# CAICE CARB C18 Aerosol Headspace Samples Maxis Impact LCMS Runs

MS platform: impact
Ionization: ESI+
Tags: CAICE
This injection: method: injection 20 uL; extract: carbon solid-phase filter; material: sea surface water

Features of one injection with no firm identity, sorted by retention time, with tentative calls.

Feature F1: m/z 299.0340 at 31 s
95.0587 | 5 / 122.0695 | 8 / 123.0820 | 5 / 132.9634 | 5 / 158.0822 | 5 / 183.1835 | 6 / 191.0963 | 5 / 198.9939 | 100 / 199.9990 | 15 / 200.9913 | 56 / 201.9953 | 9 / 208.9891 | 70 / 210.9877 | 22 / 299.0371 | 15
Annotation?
Low-mass fragments fit 123.0820 C8H11O+.

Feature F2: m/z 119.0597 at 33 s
51.9979 | 1 / 58.9229 | 1 / 68.9310 | 1 / 69.0316 | 1 / 83.9471 | 1 / 92.0491 | 12 <C6H6N+> / 93.0502 | 2 / 94.9462 | 1 / 102.0331 | 1 <C7H4N+> / 104.9002 | 1 / 117.0448 | 1 / 119.0605 | 100 <C7H7N2+ precursor>
What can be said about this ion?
Likely formula C7H6N2 ([M+H]+, ion C7H7N2+). This scan alone may not settle the call.

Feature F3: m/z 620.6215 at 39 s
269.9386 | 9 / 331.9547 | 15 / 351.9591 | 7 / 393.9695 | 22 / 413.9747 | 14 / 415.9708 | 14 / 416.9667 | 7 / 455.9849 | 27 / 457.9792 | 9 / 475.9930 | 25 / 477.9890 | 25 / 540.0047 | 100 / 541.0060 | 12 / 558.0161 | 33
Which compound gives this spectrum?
Likely inorganic or metal-containing ion.

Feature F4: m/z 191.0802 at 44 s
52.0624 | 14 / 83.8705 | 12 / 104.0505 | 12 <C7H6N+> / 118.0655 | 13 <C8H8N+> / 131.0595 | 100 <C8H7N2+> / 132.0704 | 13 / 145.0761 | 55 <C9H9N2+> / 146.0787 | 25 / 155.0564 | 11 / 159.0900 | 13 / 161.1075 | 11 / 173.0709 | 56 <C10H9N2O+> / 174.0711 | 12 / 175.0915 | 16
What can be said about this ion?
Tentatively Procodazole, O=C(O)CCc1nc2ccccc2[nH]1 (C10H10N2O2, [M+H]+). Likely class: Benzimidazoles.
Ranked candidates for C10H10N2O2 [M+H]+: 0.58 Procodazole, O=C(O)CCc1nc2ccccc2[nH]1; 0.42 none of these

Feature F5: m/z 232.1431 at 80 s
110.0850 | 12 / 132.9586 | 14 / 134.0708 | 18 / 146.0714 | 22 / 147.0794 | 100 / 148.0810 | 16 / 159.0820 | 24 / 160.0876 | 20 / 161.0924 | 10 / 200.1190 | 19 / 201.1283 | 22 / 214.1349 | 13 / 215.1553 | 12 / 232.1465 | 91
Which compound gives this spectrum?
Candidate ion formulas, none certain: C13H18N3O+ (score 0.92, explains 59%). If right, neutral C13H17N3O, [M+H]+. Under C13H18N3O+: main product ions: 214.1349 C13H16N3+, 200.1190 C12H14N3+, 160.0876 C9H10N3+, 159.0820 C11H11O+, 147.0794 C10H11O+, 146.0714 C8H8N3+, 134.0708 C7H8N3+. Losses from the precursor: H2O to 214.1349, CH4O to 200.1190.

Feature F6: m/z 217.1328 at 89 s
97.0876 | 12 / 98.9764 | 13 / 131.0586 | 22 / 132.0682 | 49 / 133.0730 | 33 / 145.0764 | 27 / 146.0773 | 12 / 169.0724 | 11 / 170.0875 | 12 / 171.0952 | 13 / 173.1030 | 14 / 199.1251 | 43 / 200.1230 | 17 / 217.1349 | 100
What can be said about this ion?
Likely formula C13H16N2O ([M+H]+, ion C13H17N2O+).

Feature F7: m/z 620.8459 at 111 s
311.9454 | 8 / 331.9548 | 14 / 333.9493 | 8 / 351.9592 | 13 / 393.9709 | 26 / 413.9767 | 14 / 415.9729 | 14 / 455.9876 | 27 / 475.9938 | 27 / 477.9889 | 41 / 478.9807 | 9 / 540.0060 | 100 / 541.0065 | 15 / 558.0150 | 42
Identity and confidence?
Likely inorganic or metal-containing ion.

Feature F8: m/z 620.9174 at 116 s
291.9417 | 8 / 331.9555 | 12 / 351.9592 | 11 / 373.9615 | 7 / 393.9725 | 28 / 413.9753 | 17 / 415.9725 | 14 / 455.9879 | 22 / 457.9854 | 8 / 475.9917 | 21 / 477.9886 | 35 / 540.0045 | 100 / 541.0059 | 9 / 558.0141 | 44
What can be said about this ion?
Likely inorganic or metal-containing ion.

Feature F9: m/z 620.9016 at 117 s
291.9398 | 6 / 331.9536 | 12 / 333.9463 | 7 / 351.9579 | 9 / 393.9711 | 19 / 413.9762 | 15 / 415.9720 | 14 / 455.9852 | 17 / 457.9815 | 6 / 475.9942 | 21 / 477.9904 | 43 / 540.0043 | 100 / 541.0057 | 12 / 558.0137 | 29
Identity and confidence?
Likely inorganic or metal-containing ion.

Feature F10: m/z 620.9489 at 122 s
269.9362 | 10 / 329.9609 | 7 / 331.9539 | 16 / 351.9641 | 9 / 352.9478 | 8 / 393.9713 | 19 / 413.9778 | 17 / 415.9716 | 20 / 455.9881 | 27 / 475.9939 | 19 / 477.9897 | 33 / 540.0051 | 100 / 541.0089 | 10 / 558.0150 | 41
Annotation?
Likely inorganic or metal-containing ion.

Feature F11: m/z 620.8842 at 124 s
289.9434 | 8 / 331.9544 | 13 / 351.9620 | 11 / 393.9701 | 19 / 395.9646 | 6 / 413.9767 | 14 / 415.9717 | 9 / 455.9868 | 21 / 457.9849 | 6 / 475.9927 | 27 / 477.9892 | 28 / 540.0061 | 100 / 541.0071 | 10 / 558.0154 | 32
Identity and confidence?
Likely inorganic or metal-containing ion.

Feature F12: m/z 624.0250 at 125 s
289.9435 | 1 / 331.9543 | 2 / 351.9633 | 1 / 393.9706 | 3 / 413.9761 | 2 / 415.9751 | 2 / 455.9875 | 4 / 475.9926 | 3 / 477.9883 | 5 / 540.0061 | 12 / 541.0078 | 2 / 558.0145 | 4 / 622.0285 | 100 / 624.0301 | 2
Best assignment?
Likely inorganic or metal-containing ion. This scan alone may not settle the call.

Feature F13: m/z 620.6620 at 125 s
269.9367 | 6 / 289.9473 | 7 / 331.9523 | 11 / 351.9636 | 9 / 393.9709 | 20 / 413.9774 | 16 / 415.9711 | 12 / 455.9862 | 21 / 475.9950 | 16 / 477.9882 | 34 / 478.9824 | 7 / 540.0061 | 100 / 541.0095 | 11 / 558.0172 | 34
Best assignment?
Likely inorganic or metal-containing ion.

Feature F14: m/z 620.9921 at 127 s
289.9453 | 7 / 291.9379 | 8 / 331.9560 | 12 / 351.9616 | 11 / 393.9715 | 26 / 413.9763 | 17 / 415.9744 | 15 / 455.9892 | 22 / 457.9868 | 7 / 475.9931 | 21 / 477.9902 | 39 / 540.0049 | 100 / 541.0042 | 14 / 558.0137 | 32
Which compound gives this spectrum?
Likely inorganic or metal-containing ion.

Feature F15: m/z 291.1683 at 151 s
91.0610 | 14 / 133.0826 | 12 / 158.0971 | 12 <C11H12N+> / 171.0922 | 15 <C11H11N2+> / 172.0959 | 12 <C8H14NO3+> / 173.1081 | 17 <C11H13N2+> / 183.0938 | 21 / 197.1102 | 18 / 203.1210 | 17 / 213.1364 | 13 / 255.1512 | 100 <C16H19N2O+> / 256.1526 | 17 / 273.1602 | 55 <C16H21N2O2+> / 274.1678 | 17
Which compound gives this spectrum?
Likely formula C16H22N2O3 ([M+H]+, ion C16H23N2O3+).

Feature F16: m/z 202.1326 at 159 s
83.0331 | 6 / 98.9731 | 6 / 131.0698 | 6 / 132.0661 | 6 / 133.0689 | 6 / 145.9989 | 7 / 146.0713 | 59 <C8H8N3+> / 147.0787 | 68 / 148.0823 | 11 / 156.0759 | 7 / 159.0748 | 9 / 160.0866 | 10 <C9H10N3+> / 171.1060 | 6 / 202.1346 | 100 <C12H16N3+ precursor>
Which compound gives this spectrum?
Likely formula C12H15N3 ([M+H]+, ion C12H16N3+). This scan alone may not settle the call.

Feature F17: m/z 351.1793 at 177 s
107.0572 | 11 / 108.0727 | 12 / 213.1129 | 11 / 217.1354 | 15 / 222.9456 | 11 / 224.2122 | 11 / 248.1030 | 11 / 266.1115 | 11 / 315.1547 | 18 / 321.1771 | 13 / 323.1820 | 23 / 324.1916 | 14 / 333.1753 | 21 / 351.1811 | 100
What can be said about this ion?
Tentative composition C19H27O6+. The call may need more than this one scan.

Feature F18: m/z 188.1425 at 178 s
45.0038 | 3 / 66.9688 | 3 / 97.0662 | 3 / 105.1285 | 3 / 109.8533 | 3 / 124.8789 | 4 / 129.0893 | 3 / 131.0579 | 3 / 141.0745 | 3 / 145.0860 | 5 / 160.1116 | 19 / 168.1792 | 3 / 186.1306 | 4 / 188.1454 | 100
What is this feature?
Tentative composition C13H18N+.

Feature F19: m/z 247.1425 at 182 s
60.0626 | 8 / 122.9134 | 9 / 131.0596 | 34 <C8H7N2+> / 132.0672 | 63 / 133.0759 | 27 <C8H9N2+> / 145.0758 | 28 <C9H9N2+> / 146.0824 | 9 / 157.0737 | 11 / 173.0649 | 8 / 201.1006 | 9 <C12H13N2O+> / 201.1392 | 73 <C13H17N2+> / 202.1448 | 9 / 229.1368 | 100 / 247.1431 | 36 <C14H19N2O2+ precursor>
Identity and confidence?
Ion formula C14H19N2O2+; adduct and structure open. Likely class: Benzimidazoles.

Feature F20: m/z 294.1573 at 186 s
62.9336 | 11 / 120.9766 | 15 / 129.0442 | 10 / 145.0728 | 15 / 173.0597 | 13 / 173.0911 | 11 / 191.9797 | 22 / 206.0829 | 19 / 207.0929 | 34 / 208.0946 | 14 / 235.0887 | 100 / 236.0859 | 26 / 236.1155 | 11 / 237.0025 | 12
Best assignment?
Candidate ion formulas, none certain: C18H20N3O+ (score 0.20, explains 49%).

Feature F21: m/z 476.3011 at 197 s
97.9361 | 11 / 103.0369 | 11 / 133.0866 | 100 <C6H13O3+ from *CCOCCOCCO> / 177.1123 | 71 <C8H17O4+ from *CCOCCOCCOCCO> / 178.1192 | 17 / 246.9280 | 11 / 256.9296 | 11 / 265.1693 | 19 / 320.9087 | 11 / 345.0934 | 11 / 372.8741 | 11 / 373.2429 | 11 / 415.2512 | 11 <C18H39O10+ from *OCCOCCOCCOCCOCCOCCOCCOCCOCCO> / 459.2829 | 23 <C20H43O11+>
Best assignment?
Likely decaethylene glycol, OCCOCCOCCOCCOCCOCCOCCOCCOCCOCCO (C20H42O11, [M+NH4]+).
Ranked candidates for C20H42O11 [M+NH4]+: 0.82 decaethylene glycol, OCCOCCOCCOCCOCCOCCOCCOCCOCCOCCO; 0.18 none of these

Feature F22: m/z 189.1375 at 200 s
57.8985 | 5 / 104.0494 | 5 <C7H6N+> / 108.0106 | 8 / 131.0605 | 23 <C8H7N2+> / 132.0682 | 100 / 133.0710 | 10 / 145.0369 | 5 / 145.0781 | 13 / 146.0853 | 6 / 147.0841 | 6 / 160.1244 | 6 / 162.0875 | 6 / 168.8943 | 6 / 189.1393 | 87
Identity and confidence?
Likely formula C12H16N2 ([M+H]+, ion C12H17N2+). This scan alone may not settle the call.
Ranked candidates for C12H16N2 [M+H]+: 0.27 2-pentyl-1H-benzimidazole, CCCCCc1nc2ccccc2[nH]1; 0.05 2-(3-methylbutyl)-1H-benzimidazole, CC(C)CCc1nc2ccccc2[nH]1; 0.68 none of these

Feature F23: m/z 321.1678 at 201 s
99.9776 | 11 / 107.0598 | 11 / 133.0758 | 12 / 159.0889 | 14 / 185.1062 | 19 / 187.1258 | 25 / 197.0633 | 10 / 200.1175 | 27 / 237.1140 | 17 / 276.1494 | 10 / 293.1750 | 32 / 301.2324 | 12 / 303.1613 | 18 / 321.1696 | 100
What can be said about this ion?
Losses from the precursor: H2O to 303.1613, CO to 293.1750, CH3NO to 276.1494.

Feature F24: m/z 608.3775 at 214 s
79.9349 | 11 / 104.9940 | 11 / 133.0882 | 100 / 134.0884 | 16 / 145.0417 | 10 / 177.1154 | 22 / 219.1310 | 11 / 221.1378 | 16 <C10H21O5+> / 223.1535 | 13 <C10H23O5+> / 265.1637 | 17 <C12H25O6+> / 309.1893 | 15 <C14H29O7+> / 547.3494 | 11 / 591.3542 | 34 <C26H55O14+> / 608.3815 | 15 <C26H58NO14+ precursor>
Best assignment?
Tentative composition C26H58NO14+.

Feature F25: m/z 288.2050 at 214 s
132.0684 | 23 / 145.0772 | 14 <C9H9N2+> / 147.0676 | 8 / 153.0943 | 7 / 159.0638 | 7 / 187.1274 | 8 / 193.0006 | 10 / 243.1852 | 45 <C16H23N2+> / 243.2391 | 9 / 244.1897 | 8 / 261.9066 | 9 / 271.1812 | 100 <C17H23N2O+> / 272.1831 | 42 / 273.1954 | 7
What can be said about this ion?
Tentative composition C17H26N3O+.

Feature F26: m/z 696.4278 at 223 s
131.0691 | 10 <C6H11O3+> / 133.0859 | 100 <C6H13O3+> / 134.0905 | 11 / 175.0986 | 21 / 177.1124 | 73 <C8H17O4+> / 265.1671 | 17 / 353.2251 | 11 <C27H29+> / 406.8958 | 10 / 441.2701 | 12 / 592.9269 | 11 / 622.0274 | 18 / 635.4398 | 12 / 679.4033 | 40 <C30H63O16+> / 680.4129 | 18 <C29H62NO16+>
Identity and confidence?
Tentative composition C30H66NO16+. This scan alone may not settle the call.

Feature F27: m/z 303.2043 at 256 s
113.0618 | 10 / 132.0687 | 20 / 133.0733 | 8 / 145.0767 | 10 <C9H9N2+> / 146.0733 | 9 / 146.0902 | 9 / 147.0773 | 9 / 149.0954 | 8 <C10H13O+> / 160.8570 | 9 / 178.1188 | 8 / 257.2049 | 46 / 285.1988 | 100 <C18H25N2O+> / 286.1999 | 24 / 287.2451 | 10
Which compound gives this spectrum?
Tentative composition C18H27N2O2+.

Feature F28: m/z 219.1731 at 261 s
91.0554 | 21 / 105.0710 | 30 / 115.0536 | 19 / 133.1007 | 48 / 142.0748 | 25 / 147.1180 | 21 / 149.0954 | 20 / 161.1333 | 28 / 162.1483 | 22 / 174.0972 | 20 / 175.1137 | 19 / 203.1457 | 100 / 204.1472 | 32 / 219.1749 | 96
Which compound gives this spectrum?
Ion formula C15H23O+; adduct and structure open. Much of the strong signal is not assigned to this ion.

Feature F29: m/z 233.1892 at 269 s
119.0862 | 7 <C9H11+> / 133.1003 | 8 <C10H13+> / 135.1196 | 7 / 145.0991 | 6 / 147.1165 | 4 <C11H15+> / 159.0812 | 5 / 161.0953 | 20 <C11H13O+> / 173.0954 | 9 / 201.1296 | 8 / 202.1354 | 7 / 203.1416 | 9 <C14H19O+> / 217.1597 | 74 <C15H21O+> / 218.1633 | 13 / 233.1915 | 100 <C16H25O+ precursor>
Which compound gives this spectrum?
Likely formula C16H24O ([M+H]+, ion C16H25O+).
Ranked candidates for C16H24O [M+H]+: 0.10 1-(3,5-ditert-butylphenyl)ethanone, CC(=O)c1cc(C(C)(C)C)cc(C(C)(C)C)c1; 0.90 none of these
